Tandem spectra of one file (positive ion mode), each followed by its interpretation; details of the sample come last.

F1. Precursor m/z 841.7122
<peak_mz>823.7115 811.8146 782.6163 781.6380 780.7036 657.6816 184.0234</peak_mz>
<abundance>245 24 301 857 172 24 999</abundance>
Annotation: Tentative composition C49H98N2O6P+. This scan alone may not settle the call. Retention time: 24.1 min.

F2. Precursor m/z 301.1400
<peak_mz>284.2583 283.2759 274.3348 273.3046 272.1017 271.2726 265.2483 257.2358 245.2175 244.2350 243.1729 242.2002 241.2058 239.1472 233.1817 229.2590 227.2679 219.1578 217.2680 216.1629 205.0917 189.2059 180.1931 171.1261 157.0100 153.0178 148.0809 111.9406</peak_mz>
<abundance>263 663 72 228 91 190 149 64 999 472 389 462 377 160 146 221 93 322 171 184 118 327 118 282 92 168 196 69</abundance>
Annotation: Ion formula C16H22NaO4+; adduct and structure open. Another ion of the same compound would help confirm this. Retention time: 24.7 min.

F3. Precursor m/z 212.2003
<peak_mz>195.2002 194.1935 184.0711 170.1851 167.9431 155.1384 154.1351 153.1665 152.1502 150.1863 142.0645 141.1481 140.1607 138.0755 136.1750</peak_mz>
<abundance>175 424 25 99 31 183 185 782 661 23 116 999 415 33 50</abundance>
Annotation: Tentative composition C13H26NO+. Some main peaks are unassigned, so the spectrum may be mixed. Retention time: 25.3 min.

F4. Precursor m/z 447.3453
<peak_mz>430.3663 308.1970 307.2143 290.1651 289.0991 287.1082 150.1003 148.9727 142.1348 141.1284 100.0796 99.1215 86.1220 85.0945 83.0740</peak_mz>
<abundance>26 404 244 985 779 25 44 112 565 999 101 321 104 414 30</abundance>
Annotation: Tentative composition C28H47O4+. This scan alone may not settle the call. Some main peaks are unassigned, so the spectrum may be mixed. Retention time: 25.2 min.

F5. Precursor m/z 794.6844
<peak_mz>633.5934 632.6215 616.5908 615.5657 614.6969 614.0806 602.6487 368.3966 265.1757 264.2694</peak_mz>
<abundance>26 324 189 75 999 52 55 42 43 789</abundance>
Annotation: Tentative composition C48H92NO7+. Retention time: 24.3 min.

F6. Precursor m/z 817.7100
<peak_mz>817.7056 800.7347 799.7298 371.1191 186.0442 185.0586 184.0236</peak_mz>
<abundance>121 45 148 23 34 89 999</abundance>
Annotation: Tentative composition C47H98N2O6P+. This scan alone may not settle the call. Retention time: 24.5 min.

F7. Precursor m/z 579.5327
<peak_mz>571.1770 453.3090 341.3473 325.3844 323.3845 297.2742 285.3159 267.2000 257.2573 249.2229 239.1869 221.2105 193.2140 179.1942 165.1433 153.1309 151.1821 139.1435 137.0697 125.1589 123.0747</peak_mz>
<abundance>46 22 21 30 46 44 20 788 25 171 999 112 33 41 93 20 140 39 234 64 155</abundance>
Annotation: Ion formula C37H71O4+; adduct and structure open. This scan alone may not settle the call. Retention time: 24.1 min.

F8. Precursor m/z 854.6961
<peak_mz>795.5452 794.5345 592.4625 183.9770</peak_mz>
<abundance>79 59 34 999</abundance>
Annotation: Tentative composition C50H97NO7P+. This scan alone may not settle the call. Retention time: 24.0 min.

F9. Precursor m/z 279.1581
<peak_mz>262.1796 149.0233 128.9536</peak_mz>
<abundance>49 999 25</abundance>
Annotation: Likely formula C16H22O4 ([M+H]+, ion C16H23O4+). Class: Benzene and substituted derivatives. Retention time: 24.6 min.
Fragment ions: 149.0233: C8H5O3+
Ranked candidates for C16H22O4 [M+H]+: Dibutyl phthalate, CCCCOC(=O)c1ccccc1C(=O)OCCCC 30%; Diisobutyl phthalate, CC(C)COC(=O)c1ccccc1C(=O)OCC(C)C 11%; MEHP, CCCCC(CC)COC(=O)c1ccccc1C(=O)O 7%; Octyl hydrogen phthalate, CCCCCCCCOC(=O)c1ccccc1C(=O)O 5%; other 47%

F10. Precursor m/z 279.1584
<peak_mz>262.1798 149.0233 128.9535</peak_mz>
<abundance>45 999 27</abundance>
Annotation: Likely formula C16H22O4 ([M+H]+, ion C16H23O4+). Retention time: 25.0 min.
Fragment ions: 149.0233: C8H5O3+
Ranked candidates for C16H22O4 [M+H]+: Dibutyl phthalate, CCCCOC(=O)c1ccccc1C(=O)OCCCC 30%; Diisobutyl phthalate, CC(C)COC(=O)c1ccccc1C(=O)OCC(C)C 11%; MEHP, CCCCC(CC)COC(=O)c1ccccc1C(=O)O 7%; Octyl hydrogen phthalate, CCCCCCCCOC(=O)c1ccccc1C(=O)O 5%; other 47%

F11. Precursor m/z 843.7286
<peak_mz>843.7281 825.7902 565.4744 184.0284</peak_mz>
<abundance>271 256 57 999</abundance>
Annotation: [M+H]+ of SM 44:1;O2, C49H99N2O6P. This scan alone may not settle the call. Retention time: 25.1 min.
Fragment ions: 184.0284: C8H9O3P+•; 843.7281: C49H100N2O6P+ (precursor)

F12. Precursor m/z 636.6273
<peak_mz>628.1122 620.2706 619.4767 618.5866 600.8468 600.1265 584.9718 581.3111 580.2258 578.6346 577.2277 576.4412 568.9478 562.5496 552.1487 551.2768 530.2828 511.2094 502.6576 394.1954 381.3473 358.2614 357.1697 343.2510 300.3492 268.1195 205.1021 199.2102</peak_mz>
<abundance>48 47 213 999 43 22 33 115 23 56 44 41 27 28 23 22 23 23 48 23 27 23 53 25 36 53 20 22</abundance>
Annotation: Tentative composition C41H82NO3+. This scan alone may not settle the call. Some main peaks are unassigned, so the spectrum may be mixed. Retention time: 24.9 min.

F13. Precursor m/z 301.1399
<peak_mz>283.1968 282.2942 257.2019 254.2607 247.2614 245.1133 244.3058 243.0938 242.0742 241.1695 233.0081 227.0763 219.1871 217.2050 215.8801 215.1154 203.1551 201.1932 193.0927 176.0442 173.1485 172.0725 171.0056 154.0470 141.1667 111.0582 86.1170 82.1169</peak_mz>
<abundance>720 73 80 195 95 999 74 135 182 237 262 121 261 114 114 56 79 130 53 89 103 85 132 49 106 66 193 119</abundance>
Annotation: Tentative composition C16H22NaO4+. Retention time: 25.2 min.

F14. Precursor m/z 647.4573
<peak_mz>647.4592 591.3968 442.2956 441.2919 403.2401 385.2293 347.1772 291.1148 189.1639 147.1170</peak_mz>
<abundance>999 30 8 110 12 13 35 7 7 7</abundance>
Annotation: Tentatively Irgafos 168, CC(C)(C)c1ccc(OP(Oc2ccc(C(C)(C)C)cc2C(C)(C)C)Oc2ccc(C(C)(C)C)cc2C(C)(C)C)c(C(C)(C)C)c1 (C42H63O3P, [M+H]+). Class: Benzene and substituted derivatives. Retention time: 24.5 min.
Fragment ions: 147.1170: C11H15+; 189.1639: C14H21+; 291.1148: C16H20O3P+; 347.1772: C20H28O3P+; 403.2401: C24H36O3P+; 591.3968: C38H56O3P+ loss of C4H8; 647.4592: C42H64O3P+ (precursor)
Ranked candidates for C42H63O3P [M+H]+: Irgafos 168, CC(C)(C)c1ccc(OP(Oc2ccc(C(C)(C)C)cc2C(C)(C)C)Oc2ccc(C(C)(C)C)cc2C(C)(C)C)c(C(C)(C)C)c1 61%; tris(3,5-ditert-butylphenyl) phosphite, CC(C)(C)c1cc(OP(Oc2cc(C(C)(C)C)cc(C(C)(C)C)c2)Oc2cc(C(C)(C)C)cc(C(C)(C)C)c2)cc(C(C)(C)C)c1 7%; other 32%

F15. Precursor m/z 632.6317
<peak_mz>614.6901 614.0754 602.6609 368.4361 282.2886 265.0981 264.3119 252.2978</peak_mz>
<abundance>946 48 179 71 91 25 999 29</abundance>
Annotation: Tentative composition C42H82NO2+. This scan alone may not settle the call. Some main peaks are unassigned, so the spectrum may be mixed. Retention time: 25.1 min.

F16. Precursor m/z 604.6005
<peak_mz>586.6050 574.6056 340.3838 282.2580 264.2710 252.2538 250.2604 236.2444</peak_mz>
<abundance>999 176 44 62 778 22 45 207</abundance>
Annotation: Tentative composition C40H78NO2+. Some main peaks are unassigned, so the spectrum may be mixed. Retention time: 24.4 min.

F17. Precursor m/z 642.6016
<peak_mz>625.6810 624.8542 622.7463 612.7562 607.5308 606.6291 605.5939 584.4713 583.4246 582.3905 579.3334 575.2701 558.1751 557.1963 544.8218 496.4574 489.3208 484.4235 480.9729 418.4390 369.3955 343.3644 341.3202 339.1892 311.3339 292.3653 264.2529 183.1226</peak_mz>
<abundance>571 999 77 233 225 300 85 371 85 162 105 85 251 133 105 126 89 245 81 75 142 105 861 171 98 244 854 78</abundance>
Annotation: Tentative composition C39H80NO5+. Retention time: 25.0 min.

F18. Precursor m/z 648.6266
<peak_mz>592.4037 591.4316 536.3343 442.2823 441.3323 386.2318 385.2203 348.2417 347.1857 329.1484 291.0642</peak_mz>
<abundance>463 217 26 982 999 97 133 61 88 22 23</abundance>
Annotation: Ion formula C42H82NO3+; adduct and structure open. This scan alone may not settle the call. Retention time: 24.5 min.

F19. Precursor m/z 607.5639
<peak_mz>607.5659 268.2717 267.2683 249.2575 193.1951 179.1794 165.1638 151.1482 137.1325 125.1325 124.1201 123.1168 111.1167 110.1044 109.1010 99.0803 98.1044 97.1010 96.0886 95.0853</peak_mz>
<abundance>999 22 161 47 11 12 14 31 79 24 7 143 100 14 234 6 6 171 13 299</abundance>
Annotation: Ion formula C39H75O4+; adduct and structure open. Class: Glycerolipids. Retention time: 24.9 min.
Fragment ions: 95.0853: C7H11+; 97.1010: C7H13+; 109.1010: C8H13+; 111.1167: C8H15+; 123.1168: C9H15+; 125.1325: C9H17+; 137.1325: C10H17+; 151.1482: C11H19+; 165.1638: C12H21+; 179.1794: C13H23+; 249.2575: C18H33+; 267.2683: C18H35O+; 607.5659: C39H75O4+ (precursor)

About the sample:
Organism or sample type: Homo sapiens
MS platform: LTQ Velos ETD
Study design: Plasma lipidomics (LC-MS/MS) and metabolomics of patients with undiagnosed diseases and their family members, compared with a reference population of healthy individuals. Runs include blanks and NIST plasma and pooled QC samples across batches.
This injection: material: blood plasma; method: LC-MS/MS lipidomics, positive mode; clinical group: undiagnosed disease network participant (proband or relative)
Dataset: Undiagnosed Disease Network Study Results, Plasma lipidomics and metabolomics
